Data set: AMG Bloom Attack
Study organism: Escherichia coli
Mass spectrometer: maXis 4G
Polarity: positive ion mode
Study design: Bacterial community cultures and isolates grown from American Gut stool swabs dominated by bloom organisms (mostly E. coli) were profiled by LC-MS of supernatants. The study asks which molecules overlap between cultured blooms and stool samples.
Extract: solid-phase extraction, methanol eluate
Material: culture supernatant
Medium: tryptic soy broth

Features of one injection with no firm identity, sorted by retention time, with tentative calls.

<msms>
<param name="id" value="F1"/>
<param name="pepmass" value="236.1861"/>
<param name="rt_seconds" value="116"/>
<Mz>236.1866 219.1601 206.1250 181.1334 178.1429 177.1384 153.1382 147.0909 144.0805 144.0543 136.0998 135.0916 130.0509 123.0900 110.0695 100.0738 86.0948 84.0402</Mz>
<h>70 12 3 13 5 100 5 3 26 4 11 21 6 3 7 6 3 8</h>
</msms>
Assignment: Neutral losses: NH3 to 219.1601. Formula: undetermined. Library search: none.

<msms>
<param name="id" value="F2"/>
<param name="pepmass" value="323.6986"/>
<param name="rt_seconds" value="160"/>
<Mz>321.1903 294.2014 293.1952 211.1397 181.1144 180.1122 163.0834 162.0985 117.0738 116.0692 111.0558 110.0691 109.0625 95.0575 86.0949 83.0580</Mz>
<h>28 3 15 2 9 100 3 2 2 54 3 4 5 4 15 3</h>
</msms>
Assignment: Low-mass fragments fit 116.0692 C5H10NO2+, 86.0949 C5H12N+. Commonly read as 86.0949 (leucine or isoleucine immonium), though other structures fit. Formula: undetermined. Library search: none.

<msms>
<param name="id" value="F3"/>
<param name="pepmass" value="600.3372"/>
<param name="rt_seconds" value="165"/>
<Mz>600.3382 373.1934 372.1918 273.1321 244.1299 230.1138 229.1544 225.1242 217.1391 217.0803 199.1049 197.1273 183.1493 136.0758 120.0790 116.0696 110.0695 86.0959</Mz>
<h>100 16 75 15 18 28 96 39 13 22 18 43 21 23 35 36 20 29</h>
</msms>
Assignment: Low-mass fragments fit 116.0696 C5H10NO2+, 86.0959 C5H12N+. Commonly read as 86.0959 (leucine or isoleucine immonium), though other structures fit. Formula: undetermined. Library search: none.

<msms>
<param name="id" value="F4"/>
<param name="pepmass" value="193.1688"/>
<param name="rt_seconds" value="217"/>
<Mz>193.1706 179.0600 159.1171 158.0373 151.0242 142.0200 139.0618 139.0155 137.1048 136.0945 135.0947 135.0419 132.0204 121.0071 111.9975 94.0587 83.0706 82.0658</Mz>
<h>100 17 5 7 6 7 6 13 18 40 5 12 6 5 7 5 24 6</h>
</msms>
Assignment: Neutral losses: C4H8 to 137.1048. Low-mass fragments fit 82.0658 C5H8N+. Formula: undetermined. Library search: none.

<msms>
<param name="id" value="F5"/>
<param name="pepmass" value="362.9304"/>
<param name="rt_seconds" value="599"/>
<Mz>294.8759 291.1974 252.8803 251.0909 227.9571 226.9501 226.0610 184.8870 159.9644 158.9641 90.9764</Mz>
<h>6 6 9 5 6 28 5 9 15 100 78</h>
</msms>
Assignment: Likely inorganic or metal-containing ion.
